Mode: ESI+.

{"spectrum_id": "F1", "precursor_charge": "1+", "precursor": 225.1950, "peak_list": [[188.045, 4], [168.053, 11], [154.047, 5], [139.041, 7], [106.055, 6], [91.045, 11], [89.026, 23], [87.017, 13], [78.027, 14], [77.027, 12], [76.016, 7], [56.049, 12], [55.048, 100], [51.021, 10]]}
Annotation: Ion formula C13H25N2O+; adduct and structure open. This scan alone may not settle the call. Some main peaks are unassigned, so the spectrum may be mixed. Retention time: 122 s.

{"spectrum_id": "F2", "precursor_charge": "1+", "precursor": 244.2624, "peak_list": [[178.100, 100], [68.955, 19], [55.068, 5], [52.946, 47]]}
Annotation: Ion formula probably C15H34NO+. Some main peaks are unassigned, so the spectrum may be mixed. Retention time: 123 s.

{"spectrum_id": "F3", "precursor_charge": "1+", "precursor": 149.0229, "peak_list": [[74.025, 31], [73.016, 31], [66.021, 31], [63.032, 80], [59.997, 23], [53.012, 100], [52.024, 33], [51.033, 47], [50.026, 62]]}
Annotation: Ion formula probably C8H5O3+. Some main peaks are unassigned, so the spectrum may be mixed. Retention time: 124 s.

{"spectrum_id": "F4", "precursor_charge": "1+", "precursor": 304.2836, "peak_list": [[160.107, 7], [128.049, 14], [91.055, 25, "C7H7+"], [88.076, 70, "C4H10NO+"], [77.040, 5, "C6H5+"], [74.059, 28, "C3H8NO+"], [71.074, 15], [68.046, 39], [67.054, 5, "C5H7+"], [60.043, 14, "C2H6NO+"], [58.066, 13, "C3H8N+"], [58.056, 14], [57.069, 67, "C4H9+"], [57.055, 22], [56.049, 100, "C3H6N+"]]}
Annotation: Ion C17H38NO3+, likely [M+H]+ of C17H37NO3; structure open. Confidence 0.73. Retention time: 128 s.
Chance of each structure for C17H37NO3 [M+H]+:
  N,N-bis(2-hydroxyethyl)tridecan-1-amine oxide, CCCCCCCCCCCCC[N+]([O-])(CCO)CCO 12%
  CCCCCCCCCCCC[N+]([O-])(CCO)CCCO (in silico) 3%
  not listed 85%

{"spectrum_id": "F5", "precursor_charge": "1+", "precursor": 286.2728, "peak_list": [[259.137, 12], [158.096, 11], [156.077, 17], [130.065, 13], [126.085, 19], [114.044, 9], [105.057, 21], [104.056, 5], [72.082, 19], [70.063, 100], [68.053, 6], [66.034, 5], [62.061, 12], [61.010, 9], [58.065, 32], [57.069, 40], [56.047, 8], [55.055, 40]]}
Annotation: Ion C17H36NO2+, likely [M+H]+ of C17H35NO2; structure open. Retention time: 132 s.

{"spectrum_id": "F6", "precursor_charge": "1+", "precursor": 288.2897, "peak_list": [[267.080, 15], [182.053, 37], [160.067, 14], [144.070, 11], [128.049, 10], [98.091, 9], [81.068, 35], [79.056, 31], [77.038, 37], [70.065, 65, "C4H8N+"], [67.051, 16], [65.038, 11, "C5H5+"], [62.059, 10, "C2H8NO+"], [58.063, 14, "C3H8N+"], [57.070, 41, "C4H9+"], [55.055, 100, "C4H7+"], [55.017, 11, "C3H3O+"], [53.037, 18, "C4H5+"]]}
Annotation: Ion formula probably C17H38NO2+. Confidence 0.80. Retention time: 133 s.
Chance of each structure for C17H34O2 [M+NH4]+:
  heptadec-10-ene-8,9-diol, CCCCCCC=CC(O)C(O)CCCCCCC 16%
  not listed 84%

{"spectrum_id": "F7", "precursor_charge": "1+", "precursor": 330.2982, "peak_list": [[284.119, 17], [220.092, 15], [212.143, 7], [183.082, 9], [159.145, 8], [159.041, 11], [157.080, 13], [153.055, 17], [117.066, 10], [106.060, 18], [91.051, 10], [87.043, 100, "C4H7O2+"], [77.038, 16, "C6H5+"], [70.065, 48], [58.068, 9], [57.068, 31], [55.054, 23, "C4H7+"], [53.037, 10, "C4H5+"]]}
Annotation: Ion formula probably C19H40NO3+. Confidence 0.67. Retention time: 135 s.

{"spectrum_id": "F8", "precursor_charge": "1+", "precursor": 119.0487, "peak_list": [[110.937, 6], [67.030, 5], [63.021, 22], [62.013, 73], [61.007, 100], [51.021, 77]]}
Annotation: Ion formula C8H7O+; adduct and structure open. This scan alone may not settle the call. Some main peaks are unassigned, so the spectrum may be mixed. Retention time: 136 s.

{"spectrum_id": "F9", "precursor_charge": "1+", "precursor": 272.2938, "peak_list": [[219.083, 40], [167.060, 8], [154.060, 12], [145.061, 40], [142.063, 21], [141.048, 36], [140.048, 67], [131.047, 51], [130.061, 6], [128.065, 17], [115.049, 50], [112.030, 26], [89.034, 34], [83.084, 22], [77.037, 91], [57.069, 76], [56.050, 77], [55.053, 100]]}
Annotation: Ion formula probably C17H38NO+. This scan alone may not settle the call. Retention time: 139 s.

{"spectrum_id": "F10", "precursor_charge": "1+", "precursor": 316.3206, "peak_list": [[159.009, 4], [88.075, 18, "C4H10NO+"], [74.059, 6, "C3H8NO+"], [72.079, 12], [70.065, 100, "C4H8N+"], [68.049, 8, "C4H6N+"], [62.059, 4, "C2H8NO+"], [58.069, 7], [57.070, 63, "C4H9+"], [56.056, 8], [55.055, 29, "C4H7+"], [55.042, 7]]}
Annotation: Tentatively 2-[2-hydroxyethyl(pentadecyl)amino]ethanol, CCCCCCCCCCCCCCCN(CCO)CCO or a related isomer (C19H41NO2, [M+H]+). Class: Organonitrogen compounds. Confidence 0.55. Retention time: 142 s.
Chance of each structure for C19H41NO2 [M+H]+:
  2-[2-hydroxyethyl(pentadecyl)amino]ethanol, CCCCCCCCCCCCCCCN(CCO)CCO 55%
  not listed 45%

{"spectrum_id": "F11", "precursor_charge": "1+", "precursor": 572.4341, "peak_list": [[418.197, 6], [336.132, 5], [320.060, 4], [270.181, 4], [135.062, 5], [90.062, 12], [89.058, 41, "C4H9O2+"], [85.103, 10], [81.064, 4], [80.046, 5], [73.063, 7], [71.083, 42], [69.069, 8, "C5H9+"], [59.047, 7, "C3H7O+"], [58.072, 10], [57.070, 100, "C4H9+"], [55.052, 7], [55.015, 6]]}
Annotation: Ion formula probably C28H62NO10+. This scan alone may not settle the call. Confidence 0.73. Retention time: 142 s.
Chance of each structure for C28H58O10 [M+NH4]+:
  CCCCCCCCCCOCCOCCOCCOCCOCCOCCOCCOCCOCCO 30%
  not listed 70%

{"spectrum_id": "F12", "precursor_charge": "1+", "precursor": 528.4080, "peak_list": [[510.307, 15], [405.208, 9], [264.949, 11], [263.088, 8], [262.097, 8], [249.095, 12, "C10H17O7+"], [207.096, 9], [177.055, 11, "C10H9O3+"], [117.070, 11, "C9H9+"], [89.059, 53, "C4H9O2+"], [87.042, 18], [85.101, 8, "C6H13+"], [73.065, 28, "C4H9O+"], [71.085, 51, "C5H11+"], [59.048, 14, "C3H7O+"], [58.071, 31], [57.070, 100, "C4H9+"], [55.055, 37, "C4H7+"]]}
Annotation: Tentatively CCCCCCCCCCOCCOCCOCCOCCOCCOCCOCCOCCO or a related isomer (C26H54O9, [M+NH4]+). Class: Organooxygen compounds. Confidence 0.59. Retention time: 143 s.
Chance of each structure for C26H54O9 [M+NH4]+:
  CCCCCCCCCCOCCOCCOCCOCCOCCOCCOCCOCCO 59%
  not listed 41%

{"spectrum_id": "F13", "precursor_charge": "1+", "precursor": 484.3826, "peak_list": [[280.001, 7], [228.073, 6], [107.065, 6], [91.052, 11], [89.057, 16], [88.044, 6], [85.101, 6, "C6H13+"], [71.086, 5, "C5H11+"], [58.072, 7], [57.070, 100, "C4H9+"], [55.058, 10]]}
Annotation: Tentatively CCCCCCCCCCOCCOCCOCCOCCOCCOCCOCCO or a related isomer (C24H50O8, [M+NH4]+). Class: Organooxygen compounds. This scan alone may not settle the call. Confidence 0.54. Retention time: 143 s.
Chance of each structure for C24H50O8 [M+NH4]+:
  CCCCCCCCCCOCCOCCOCCOCCOCCOCCOCCO 54%
  CC(C)CCCCCCCOCCOCCOCCOCCOCCOCCOCCO 3%
  not listed 43%

{"spectrum_id": "F14", "precursor_charge": "1+", "precursor": 440.3565, "peak_list": [[354.140, 8], [327.119, 5], [275.198, 7], [270.093, 4], [244.111, 5], [221.020, 13], [219.095, 5], [185.100, 8], [166.062, 6], [125.848, 6], [117.056, 6], [105.069, 5, "C8H9+"], [89.060, 9, "C4H9O2+"], [84.085, 4], [73.062, 14], [71.085, 5, "C5H11+"], [58.071, 7], [57.070, 100, "C4H9+"]]}
Annotation: Likely CCCCCCCCCCOCCOCCOCCOCCOCCOCCO or a close isomer (C22H46O7, [M+NH4]+). Confidence 0.72. Retention time: 144 s.
Chance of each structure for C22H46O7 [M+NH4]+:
  CCCCCCCCCCOCCOCCOCCOCCOCCOCCO 72%
  not listed 28%

{"spectrum_id": "F15", "precursor_charge": "1+", "precursor": 396.3307, "peak_list": [[222.064, 12], [184.023, 4], [166.063, 5], [141.069, 13], [105.064, 10], [100.078, 16], [91.053, 9, "C7H7+"], [89.057, 22], [85.101, 4, "C6H13+"], [79.051, 12], [71.085, 7, "C5H11+"], [69.063, 8], [65.038, 8, "C5H5+"], [59.050, 13, "C3H7O+"], [58.074, 7], [57.068, 100, "C4H9+"], [55.052, 18]]}
Annotation: Ion C20H46NO6+, likely [M+NH4]+ of C20H42O6; structure open. Class: Organooxygen compounds. This scan alone may not settle the call. Confidence 0.72. Retention time: 145 s.
Chance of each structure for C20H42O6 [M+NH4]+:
  2-[2-[2-[2-(2-decoxyethoxy)ethoxy]ethoxy]ethoxy]ethanol, CCCCCCCCCCOCCOCCOCCOCCOCCO 27%
  CCCCCCC(C)CCOCCOCCOCCOCCOCCO 4%
  not listed 69%

{"spectrum_id": "F16", "precursor_charge": "1+", "precursor": 554.5491, "peak_list": [[440.402, 4], [312.296, 5], [140.064, 5], [106.087, 8], [102.090, 11], [95.084, 4, "C7H11+"], [88.075, 43], [85.098, 9], [83.084, 6, "C6H11+"], [81.068, 12, "C6H9+"], [71.084, 33, "C5H11+"], [71.067, 6], [70.063, 40], [69.069, 9, "C5H9+"], [58.063, 5], [57.069, 100, "C4H9+"], [55.054, 25, "C4H7+"]]}
Annotation: Ion formula probably C35H72NO3+. Confidence 0.88. Retention time: 145 s.

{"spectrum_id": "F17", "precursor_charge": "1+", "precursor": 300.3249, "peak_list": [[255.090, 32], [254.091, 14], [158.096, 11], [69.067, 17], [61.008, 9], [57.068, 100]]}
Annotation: Ion formula probably C19H42NO+. This scan alone may not settle the call. Some main peaks are unassigned, so the spectrum may be mixed. Retention time: 146 s.

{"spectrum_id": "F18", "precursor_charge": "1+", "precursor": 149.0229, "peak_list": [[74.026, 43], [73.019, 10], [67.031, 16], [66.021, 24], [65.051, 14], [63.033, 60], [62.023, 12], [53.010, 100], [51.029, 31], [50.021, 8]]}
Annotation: Ion formula probably C8H5O3+. Some main peaks are unassigned, so the spectrum may be mixed. Retention time: 154 s.

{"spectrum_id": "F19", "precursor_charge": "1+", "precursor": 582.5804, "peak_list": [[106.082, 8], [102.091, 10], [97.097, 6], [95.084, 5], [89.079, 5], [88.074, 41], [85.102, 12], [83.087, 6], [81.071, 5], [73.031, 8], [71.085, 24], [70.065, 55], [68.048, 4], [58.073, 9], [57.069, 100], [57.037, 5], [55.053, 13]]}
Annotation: Formula candidates: C37H76NO3+ 0.82. Top candidate: [M+H]+ of C37H75NO3. Under C37H76NO3+: fragments: 102.091 C5H12NO+, 95.084 C7H11+, 88.074 C4H10NO+, 85.102 C6H13+, 81.071 C6H9+, 71.085 C5H11+, 70.065 C4H8N+, 68.048 C4H6N+, 57.069 C4H9+, 55.053 C4H7+. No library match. Retention time: 156 s.

{"spectrum_id": "F20", "precursor_charge": "1+", "precursor": 496.2941, "peak_list": [[209.101, 5], [109.097, 7], [88.076, 17], [81.071, 9, "C6H9+"], [71.084, 12, "C5H11+"], [70.064, 29, "C4H8N+"], [69.069, 7, "C5H9+"], [67.054, 6, "C5H7+"], [57.070, 100, "C4H9+"]]}
Annotation: Ion formula probably C28H44NNaO3P+. Another ion of the same compound would help confirm this. Confidence 0.78. Retention time: 177 s.

{"spectrum_id": "F21", "precursor_charge": "1+", "precursor": 474.3124, "peak_list": [[250.061, 17, "C12H13NO3P+"], [215.023, 5], [174.029, 7, "C6H9NO3P+"], [156.019, 37], [147.114, 9], [91.054, 17, "C7H7+"], [77.038, 24, "C6H5+"], [57.070, 100, "C4H9+"]]}
Annotation: Ion formula probably C28H45NO3P+. Class: Benzene and substituted derivatives. Confidence 0.79. Retention time: 178 s.
Chance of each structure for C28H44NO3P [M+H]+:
  CC(C)(C)c1ccc(OP(N)(=O)Oc2ccc(C(C)(C)C)cc2C(C)(C)C)c(C(C)(C)C)c1 (in silico) 15%
  not listed 85%

{"spectrum_id": "F22", "precursor_charge": "1+", "precursor": 554.5491, "peak_list": [[106.085, 5], [102.091, 6], [95.083, 7], [88.077, 30], [85.100, 10, "C6H13+"], [83.084, 8, "C6H11+"], [81.069, 7, "C6H9+"], [71.086, 15, "C5H11+"], [70.065, 50], [69.071, 11, "C5H9+"], [58.063, 5], [57.070, 100, "C4H9+"], [55.054, 16, "C4H7+"]]}
Annotation: Ion formula probably C35H72NO3+. Confidence 0.88. Retention time: 179 s.

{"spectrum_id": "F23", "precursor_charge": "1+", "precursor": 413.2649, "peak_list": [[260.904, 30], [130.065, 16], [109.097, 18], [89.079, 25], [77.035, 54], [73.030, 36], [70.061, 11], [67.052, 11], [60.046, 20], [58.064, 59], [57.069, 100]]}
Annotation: Ion formula probably C24H38NaO4+. This scan alone may not settle the call. Retention time: 187 s.

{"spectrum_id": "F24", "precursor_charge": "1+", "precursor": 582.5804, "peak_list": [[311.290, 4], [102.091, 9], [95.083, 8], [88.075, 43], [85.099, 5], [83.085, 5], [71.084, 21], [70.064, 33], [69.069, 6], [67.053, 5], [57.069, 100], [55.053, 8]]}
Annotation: Formula candidates: C37H76NO3+ 0.81. Top candidate: [M+H]+ of C37H75NO3. Under C37H76NO3+: fragment formulas: 102.091 C5H12NO+, 88.075 C4H10NO+, 85.099 C6H13+, 83.085 C6H11+, 71.084 C5H11+, 70.064 C4H8N+, 69.069 C5H9+, 67.053 C5H7+, 57.069 C4H9+, 55.053 C4H7+. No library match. Retention time: 199 s.

{"spectrum_id": "F25", "precursor_charge": "1+", "precursor": 554.5491, "peak_list": [[106.085, 4], [102.090, 8], [95.084, 13, "C7H11+"], [88.075, 33], [85.100, 6, "C6H13+"], [81.068, 7, "C6H9+"], [73.028, 6, "C3H5O2+"], [71.085, 35, "C5H11+"], [70.065, 31], [67.053, 5, "C5H7+"], [58.072, 5], [57.069, 100, "C4H9+"], [55.053, 14, "C4H7+"]]}
Annotation: Ion formula probably C35H72NO3+. Confidence 0.88. Retention time: 205 s.

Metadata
Species: Antarctic bacteria
Mass spectrometer: Agilent QTOF
Medium: IMA
Title: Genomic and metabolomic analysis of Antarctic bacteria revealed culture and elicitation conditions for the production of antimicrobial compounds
Keywords: Metabolome, Antarctic, Bacteria
Repository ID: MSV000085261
